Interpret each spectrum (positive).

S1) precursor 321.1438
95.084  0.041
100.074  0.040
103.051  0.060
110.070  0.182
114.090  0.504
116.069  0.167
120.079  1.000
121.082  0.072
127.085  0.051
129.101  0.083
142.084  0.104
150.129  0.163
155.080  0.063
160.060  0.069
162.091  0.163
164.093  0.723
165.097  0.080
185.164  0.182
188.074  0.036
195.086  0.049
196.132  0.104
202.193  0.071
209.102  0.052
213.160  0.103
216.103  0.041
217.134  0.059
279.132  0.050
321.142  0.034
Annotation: Formula candidates: C16H21N2O5+, score 0.51. If right, neutral C16H20N2O5, [M+H]+. If C16H21N2O5+: assigned ions: 279.132 C14H19N2O4+, 217.134 C13H17N2O+, 196.132 C11H18NO2+, 162.091 C10H12NO+, 160.060 C6H10NO4+, 155.080 C7H11N2O2+, 142.084 C7H12NO2+, 127.085 C6H11N2O+, 120.079 C8H10N+, 116.069 C5H10NO2+, 114.090 C6H12NO+, 103.051 C8H7+, 95.084 C7H11+. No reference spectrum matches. RT 4.9 min.

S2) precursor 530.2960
116.069  0.446 (C5H10NO2+)
120.079  0.158 (C8H10N+)
169.097  0.118 (C8H13N2O2+)
169.134  0.460
170.136  0.294
171.113  0.170 (C8H15N2O2+)
171.141  0.117
197.128  0.344 (C10H17N2O2+)
198.131  0.339 (C8H16N5O+)
199.134  0.149
211.144  0.119
213.123  0.320
214.162  0.121 (C9H20N5O+)
217.134  1.000 (C13H17N2O+)
218.137  0.214
245.128  0.835
246.130  0.099
263.139  0.298
268.165  0.206
311.214  0.107 (C13H31N2O6+)
313.196  0.171
314.198  0.174
316.166  0.099 (C17H22N3O3+)
360.192  0.767
361.193  0.155
387.238  0.112
415.233  0.142
530.295  0.097 (precursor)
Annotation: Tentatively CC(NC(=O)C(N)C(C)C)C(=O)N1CCCC1C(=O)NC(Cc1ccccc1)C(=O)N1CCCC1C(=O)O or a related isomer (C27H39N5O6, [M+H]+). Class: Polypeptides. A better scan would help confirm this. Confidence 0.51. RT 4.9 min.
Possible structures for C27H39N5O6 [M+H]+ (probability): CC(NC(=O)C(N)C(C)C)C(=O)N1CCCC1C(=O)NC(Cc1ccccc1)C(=O)N1CCCC1C(=O)O (35%) | CC(NC(=O)C1CCCN1C(=O)C(N)Cc1ccccc1)C(=O)NC(C(=O)N1CCCC1C(=O)O)C(C)C (in silico) (4%) | not listed (61%)

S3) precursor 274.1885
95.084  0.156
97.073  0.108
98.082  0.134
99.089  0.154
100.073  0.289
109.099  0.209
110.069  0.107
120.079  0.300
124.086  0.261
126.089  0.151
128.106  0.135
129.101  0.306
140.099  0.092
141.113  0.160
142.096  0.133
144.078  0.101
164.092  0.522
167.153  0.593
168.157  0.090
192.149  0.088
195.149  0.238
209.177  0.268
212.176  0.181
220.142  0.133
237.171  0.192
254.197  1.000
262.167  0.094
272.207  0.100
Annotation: Fragments with one fitting formula: 167.153 C10H19N2+, 99.089 C5H11N2+. No confident formula. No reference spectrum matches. RT 4.8 min.

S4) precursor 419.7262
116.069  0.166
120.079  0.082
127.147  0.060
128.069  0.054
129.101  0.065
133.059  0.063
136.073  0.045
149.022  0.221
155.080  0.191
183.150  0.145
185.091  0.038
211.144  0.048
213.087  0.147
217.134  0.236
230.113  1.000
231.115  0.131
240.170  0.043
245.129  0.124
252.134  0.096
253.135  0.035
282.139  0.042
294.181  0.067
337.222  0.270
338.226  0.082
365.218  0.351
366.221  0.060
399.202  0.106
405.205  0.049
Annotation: Fragments with one fitting formula: 127.147 C9H19+, 116.069 C5H10NO2+. No confident formula. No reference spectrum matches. RT 5.1 min.

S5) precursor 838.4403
155.080  0.200 (C7H11N2O2+)
183.149  0.175 (C10H19N2O+)
211.144  0.062
213.123  0.040
217.133  0.134 (C13H17N2O+)
230.113  0.335
240.172  0.054 (C17H22N+)
245.128  0.133
252.133  0.194
337.223  0.493
338.225  0.125
365.218  0.545
366.220  0.096
399.204  0.065
428.215  0.041
440.248  0.060
466.267  0.044
497.270  0.033
512.285  0.039
577.301  0.053
581.345  0.080
594.324  0.812
595.327  0.266
596.329  0.063
609.339  0.208
610.342  0.075
741.393  0.043
838.444  1.000 (precursor)
Annotation: Tentatively CCC(C)C(NC(=O)C1CCCN1C(=O)CNC(=O)C1CCCN1C(=O)C(Cc1ccccc1)NC(=O)C1CCCN1)C(=O)N1CCCC1C(=O)NC(CC(N)=O)C(=O)O or a related isomer (C41H59N9O10, [M+H]+). Class: Peptidomimetics. Confidence 0.52. RT 5.1 min.
Possible structures for C41H59N9O10 [M+H]+ (probability): CCC(C)C(NC(=O)C1CCCN1C(=O)CNC(=O)C1CCCN1C(=O)C(Cc1ccccc1)NC(=O)C1CCCN1)C(=O)N1CCCC1C(=O)NC(CC(N)=O)C(=O)O (52%) | CC(C)CC(NC(=O)C1CCCN1C(=O)CNC(=O)C1CCCN1C(=O)C(Cc1ccccc1)NC(=O)C1CCCN1)C(=O)N1CCCC1C(=O)NC(CC(N)=O)C(=O)O (in silico) (5%) | not listed (43%)

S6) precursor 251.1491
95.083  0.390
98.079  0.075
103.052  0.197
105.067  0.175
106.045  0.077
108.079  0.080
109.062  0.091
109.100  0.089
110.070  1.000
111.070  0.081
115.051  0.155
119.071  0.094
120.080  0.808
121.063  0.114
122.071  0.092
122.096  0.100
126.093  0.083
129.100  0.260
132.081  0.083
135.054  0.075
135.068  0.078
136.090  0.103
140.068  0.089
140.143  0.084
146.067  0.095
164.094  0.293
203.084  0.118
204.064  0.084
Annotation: Fragments with one fitting formula: 140.143 C9H18N+, 122.096 C8H12N+, 120.080 C8H10N+. Possible markers: 120.080 (phenylalanine immonium). No confident formula. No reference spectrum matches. RT 4.8 min.

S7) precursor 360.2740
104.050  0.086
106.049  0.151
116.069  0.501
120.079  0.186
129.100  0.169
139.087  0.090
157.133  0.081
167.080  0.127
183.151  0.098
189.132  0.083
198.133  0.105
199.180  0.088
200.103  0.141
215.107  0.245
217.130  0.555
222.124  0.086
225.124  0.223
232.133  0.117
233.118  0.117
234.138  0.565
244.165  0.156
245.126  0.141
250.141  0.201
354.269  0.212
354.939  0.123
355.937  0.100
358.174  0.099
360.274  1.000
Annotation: Fragments with one fitting formula: 139.087 C7H11N2O+, 116.069 C5H10NO2+, 106.049 C3H8NO3+. No confident formula. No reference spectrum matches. RT 4.9 min.

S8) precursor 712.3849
116.069  0.132 (C5H10NO2+)
169.134  0.109
183.149  0.326 (C10H19N2O+)
187.071  0.118
197.128  0.260
199.108  0.196
211.144  0.313 (C11H19N2O2+)
213.123  0.924 (C10H17N2O3+)
214.127  0.175
217.118  0.402
296.197  0.184
298.175  0.479
312.191  0.638
313.194  0.136
369.249  0.110
383.191  0.112
397.244  0.724
398.247  0.225
427.255  0.687
428.258  0.168
468.318  0.149
496.313  1.000
497.315  0.325
597.324  0.279
598.327  0.113
708.429  0.299
709.430  0.133
712.389  0.190
Annotation: Ion C32H54N7O11+, likely [M+H]+ of C32H53N7O11; structure open. Confidence 0.81. RT 4.6 min.

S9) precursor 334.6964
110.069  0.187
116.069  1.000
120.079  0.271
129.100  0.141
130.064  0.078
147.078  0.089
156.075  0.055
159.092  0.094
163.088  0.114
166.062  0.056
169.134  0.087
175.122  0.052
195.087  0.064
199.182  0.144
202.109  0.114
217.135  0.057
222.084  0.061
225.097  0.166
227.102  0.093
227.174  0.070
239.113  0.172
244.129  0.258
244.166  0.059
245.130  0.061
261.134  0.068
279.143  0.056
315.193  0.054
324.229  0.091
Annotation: Fragments with one fitting formula: 116.069 C5H10NO2+. No confident formula. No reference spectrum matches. RT 4.8 min.

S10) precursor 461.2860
99.090  0.141 (C5H11N2+)
110.070  1.000 (C5H8N3+)
115.086  0.073 (C5H11N2O+)
116.069  0.093 (C5H10NO2+)
120.079  0.159 (C8H10N+)
128.105  0.110 (C7H14NO+)
129.102  0.187
136.074  0.068 (C8H10NO+)
164.093  0.100
178.133  0.130 (C10H16N3+)
183.149  0.117 (C10H19N2O+)
197.127  0.061 (C10H17N2O2+)
211.141  0.077 (C11H19N2O2+)
223.155  0.527
224.156  0.070
229.154  0.081
251.150  0.649
252.153  0.095
319.210  0.059
330.194  0.061 (C22H24N3+ (CH13N3O4 lost))
360.191  0.088
367.270  0.080
409.291  0.198
427.303  0.422
428.306  0.186
433.292  0.077 (C22H37N6O3+ (CO lost))
459.327  0.147
461.287  0.144 (precursor)
Annotation: Ion formula probably C23H37N6O4+. Confidence 0.57. RT 4.8 min.

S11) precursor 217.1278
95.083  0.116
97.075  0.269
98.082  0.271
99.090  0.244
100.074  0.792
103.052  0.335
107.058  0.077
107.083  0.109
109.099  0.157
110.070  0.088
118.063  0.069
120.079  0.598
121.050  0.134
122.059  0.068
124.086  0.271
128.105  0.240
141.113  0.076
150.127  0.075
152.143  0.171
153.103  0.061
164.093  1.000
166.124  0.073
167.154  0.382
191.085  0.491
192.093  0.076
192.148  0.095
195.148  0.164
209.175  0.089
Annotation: Fragments with one fitting formula: 152.143 C10H18N+, 150.127 C10H16N+, 99.090 C5H11N2+. No confident formula. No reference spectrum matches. RT 4.7 min.

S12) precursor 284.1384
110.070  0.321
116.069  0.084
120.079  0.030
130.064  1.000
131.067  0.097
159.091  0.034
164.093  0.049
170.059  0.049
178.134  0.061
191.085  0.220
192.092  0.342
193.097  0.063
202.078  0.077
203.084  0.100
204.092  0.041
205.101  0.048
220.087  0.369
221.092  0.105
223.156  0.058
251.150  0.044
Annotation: Probably not a sample metabolite as such: calcium adduct ion, CaC10H25N2O3Na+. Confidence 0.56. RT 4.8 min.

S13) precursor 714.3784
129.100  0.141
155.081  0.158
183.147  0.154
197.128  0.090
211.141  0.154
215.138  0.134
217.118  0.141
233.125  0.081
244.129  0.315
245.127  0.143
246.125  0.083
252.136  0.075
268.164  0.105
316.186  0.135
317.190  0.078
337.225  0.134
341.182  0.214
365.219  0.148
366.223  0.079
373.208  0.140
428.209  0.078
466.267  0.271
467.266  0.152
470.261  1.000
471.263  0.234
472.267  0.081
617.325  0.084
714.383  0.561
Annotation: No confident formula. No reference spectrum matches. RT 4.9 min.

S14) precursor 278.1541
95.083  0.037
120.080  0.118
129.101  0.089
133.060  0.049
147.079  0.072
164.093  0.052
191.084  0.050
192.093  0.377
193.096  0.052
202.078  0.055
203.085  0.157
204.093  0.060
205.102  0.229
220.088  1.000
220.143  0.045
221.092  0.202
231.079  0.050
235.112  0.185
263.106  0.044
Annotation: Probably not a sample metabolite as such: calcium adduct ion, CaC15H26O2+. Confidence 0.52. RT 4.9 min.

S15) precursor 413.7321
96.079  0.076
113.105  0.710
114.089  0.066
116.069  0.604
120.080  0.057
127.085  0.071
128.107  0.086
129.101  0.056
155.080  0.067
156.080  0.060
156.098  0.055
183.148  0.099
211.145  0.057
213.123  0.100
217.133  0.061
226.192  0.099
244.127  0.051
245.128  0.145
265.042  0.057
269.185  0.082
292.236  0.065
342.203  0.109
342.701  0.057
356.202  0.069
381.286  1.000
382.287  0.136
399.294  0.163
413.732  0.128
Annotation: Fragments with one fitting formula: 116.069 C5H10NO2+, 113.105 C6H13N2+. No confident formula. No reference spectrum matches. RT 4.6 min.

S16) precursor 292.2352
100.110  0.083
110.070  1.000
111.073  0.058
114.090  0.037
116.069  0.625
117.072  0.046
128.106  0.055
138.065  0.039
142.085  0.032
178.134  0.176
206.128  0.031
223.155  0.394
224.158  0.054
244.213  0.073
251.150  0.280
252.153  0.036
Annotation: Fragments with one fitting formula: 100.110 C6H14N+. No confident formula. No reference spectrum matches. RT 4.7 min.

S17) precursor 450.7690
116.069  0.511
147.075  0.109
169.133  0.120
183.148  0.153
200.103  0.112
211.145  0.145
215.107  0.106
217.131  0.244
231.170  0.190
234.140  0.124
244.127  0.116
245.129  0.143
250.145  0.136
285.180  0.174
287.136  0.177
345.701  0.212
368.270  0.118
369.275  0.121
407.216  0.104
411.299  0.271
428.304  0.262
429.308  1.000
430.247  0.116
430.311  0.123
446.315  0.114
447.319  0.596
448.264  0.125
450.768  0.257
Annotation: Fragments with one fitting formula: 116.069 C5H10NO2+. No confident formula. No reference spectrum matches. RT 4.9 min.

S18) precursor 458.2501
99.089  0.352 (C5H11N2+)
101.069  0.109 (C4H9N2O+)
110.071  0.253 (C5H8N3+)
112.085  0.193 (C5H10N3+)
116.069  0.407 (C5H10NO2+)
120.079  0.183 (C8H10N+)
129.101  0.289
136.074  0.137 (C8H10NO+)
141.112  0.134 (C6H13N4+)
142.096  0.142 (C6H12N3O+)
142.122  0.217 (C8H16NO+)
164.093  0.891
165.096  0.115
169.108  0.323
170.116  0.176 (C9H16NO2+)
195.150  0.107
197.103  0.118
213.123  0.112
217.132  0.269 (C13H17N2O+)
229.154  0.133
278.104  0.106
413.231  0.144
423.305  0.407
430.257  1.000 (C21H32N7O3+ (CO lost))
431.256  0.346
441.318  0.705
442.321  0.313
458.250  0.655 (precursor)
Annotation: Ion formula probably C22H32N7O4+. A better scan would help confirm this. Confidence 0.70. RT 5.0 min.

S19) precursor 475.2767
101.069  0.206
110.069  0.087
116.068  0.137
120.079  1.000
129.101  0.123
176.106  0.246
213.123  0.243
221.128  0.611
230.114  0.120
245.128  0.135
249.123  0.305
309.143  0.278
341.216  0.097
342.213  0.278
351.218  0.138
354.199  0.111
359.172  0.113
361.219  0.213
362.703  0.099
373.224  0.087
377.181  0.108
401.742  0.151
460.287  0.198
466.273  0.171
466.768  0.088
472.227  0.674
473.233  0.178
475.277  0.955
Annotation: Fragments with one fitting formula: 116.068 C5H10NO2+, 101.069 C4H9N2O+. No confident formula. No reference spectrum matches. RT 4.6 min.

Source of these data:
Organism: Xenorhabdus
MS platform: impact
Preparation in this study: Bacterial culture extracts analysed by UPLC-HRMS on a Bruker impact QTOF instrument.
Data set: Xenorhabdus Photorhabdus GoetheUni
Keywords: Xenorhabdus, Photorhabus
